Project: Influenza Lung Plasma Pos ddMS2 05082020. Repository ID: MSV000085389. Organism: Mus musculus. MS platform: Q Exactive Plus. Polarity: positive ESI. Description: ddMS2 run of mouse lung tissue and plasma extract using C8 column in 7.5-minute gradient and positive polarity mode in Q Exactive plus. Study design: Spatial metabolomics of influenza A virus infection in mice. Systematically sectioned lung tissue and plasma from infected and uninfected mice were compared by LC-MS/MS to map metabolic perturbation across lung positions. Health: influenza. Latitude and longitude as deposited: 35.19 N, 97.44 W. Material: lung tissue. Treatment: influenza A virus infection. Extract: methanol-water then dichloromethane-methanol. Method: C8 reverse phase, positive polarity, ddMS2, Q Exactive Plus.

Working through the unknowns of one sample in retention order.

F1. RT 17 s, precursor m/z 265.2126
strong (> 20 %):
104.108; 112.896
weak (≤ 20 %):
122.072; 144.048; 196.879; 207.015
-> Small ions: 122.072 C6H8N3+, 104.108 C5H14NO+. Possible markers: 104.108 (choline). Ranked ion formulas (unconfirmed): C12H29N2O4+, score 0.09.

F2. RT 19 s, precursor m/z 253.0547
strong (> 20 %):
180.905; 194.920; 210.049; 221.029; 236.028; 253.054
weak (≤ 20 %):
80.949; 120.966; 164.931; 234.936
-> Losses from the precursor: NH3 to 236.028, CH4O to 221.029, HNCO to 210.049.

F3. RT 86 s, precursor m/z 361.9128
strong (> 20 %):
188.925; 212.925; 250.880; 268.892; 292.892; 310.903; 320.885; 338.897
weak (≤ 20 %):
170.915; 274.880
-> Likely inorganic or metal-containing ion. Confidence 0.80.

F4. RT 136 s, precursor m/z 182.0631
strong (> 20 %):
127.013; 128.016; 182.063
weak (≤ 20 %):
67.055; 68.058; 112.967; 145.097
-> Small ions: 67.055 C5H7+.

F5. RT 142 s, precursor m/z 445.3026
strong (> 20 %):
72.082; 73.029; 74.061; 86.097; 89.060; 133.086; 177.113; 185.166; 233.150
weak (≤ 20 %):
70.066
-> Likely formula C21H40N4O6 ([M+H]+, ion C21H41N4O6+). This scan alone may not settle the call. Confidence 0.90.
Fragment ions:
- 233.150 C10H21N2O4+
- 185.166 C10H21N2O+
- 86.097 C5H12N+
- 74.061 C3H8NO+
- 73.029 C3H5O2+
- 72.082 C4H10N+
- 70.066 C4H8N+

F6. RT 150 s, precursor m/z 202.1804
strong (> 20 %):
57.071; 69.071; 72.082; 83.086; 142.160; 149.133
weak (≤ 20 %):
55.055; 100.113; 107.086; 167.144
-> Composition C11H24NO2+; not identified further. This scan alone may not settle the call. Confidence 0.97.
Fragment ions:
- 167.144 C11H19O+
- 149.133 C11H17+
- 142.160 C9H20N+
- 107.086 C8H11+
- 100.113 C6H14N+
- 83.086 C6H11+
- 72.082 C4H10N+
- 69.071 C5H9+
- 57.071 C4H9+
- 55.055 C4H7+

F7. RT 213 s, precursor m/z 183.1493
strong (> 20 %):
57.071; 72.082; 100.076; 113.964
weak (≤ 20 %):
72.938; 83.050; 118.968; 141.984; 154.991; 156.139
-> Small ions: 100.076 C5H10NO+, 83.050 C5H7O+, 72.082 C4H10N+, 57.071 C4H9+. Ranked ion formulas (unconfirmed): C10H19N2O+, score 0.44. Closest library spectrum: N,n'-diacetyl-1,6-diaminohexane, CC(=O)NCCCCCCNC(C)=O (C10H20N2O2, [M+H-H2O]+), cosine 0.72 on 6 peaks; too weak to name it.

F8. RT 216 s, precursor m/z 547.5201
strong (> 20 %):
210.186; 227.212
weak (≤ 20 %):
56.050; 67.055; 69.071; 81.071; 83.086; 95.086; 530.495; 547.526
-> Tentative composition C35H67N2O2+. This scan alone may not settle the call. Confidence 0.72.
Fragment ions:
- 547.526 C35H67N2O2+ (precursor)
- 530.495 C35H64NO2+
- 227.212 C13H27N2O+
- 210.186 C13H24NO+
- 95.086 C7H11+
- 83.086 C6H11+
- 81.071 C6H9+
- 69.071 C5H9+
- 67.055 C5H7+
- 56.050 C3H6N+

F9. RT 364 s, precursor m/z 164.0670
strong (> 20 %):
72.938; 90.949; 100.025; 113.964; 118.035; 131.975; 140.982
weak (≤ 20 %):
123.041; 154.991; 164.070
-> No confident match or formula.

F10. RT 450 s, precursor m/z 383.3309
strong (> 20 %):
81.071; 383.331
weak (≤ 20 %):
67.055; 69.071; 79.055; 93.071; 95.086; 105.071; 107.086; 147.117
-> Ranked ion formulas (unconfirmed): C27H43O+, score 0.81. If C27H43O+: main product ions: 147.117 C11H15+, 107.086 C8H11+, 105.071 C8H9+, 95.086 C7H11+, 93.071 C7H9+, 81.071 C6H9+, 79.055 C6H7+, 69.071 C5H9+, 67.055 C5H7+.

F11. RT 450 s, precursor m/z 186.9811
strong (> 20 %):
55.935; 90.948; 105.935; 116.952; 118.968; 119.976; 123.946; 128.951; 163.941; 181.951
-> Likely inorganic or metal-containing ion. Confidence 0.80.
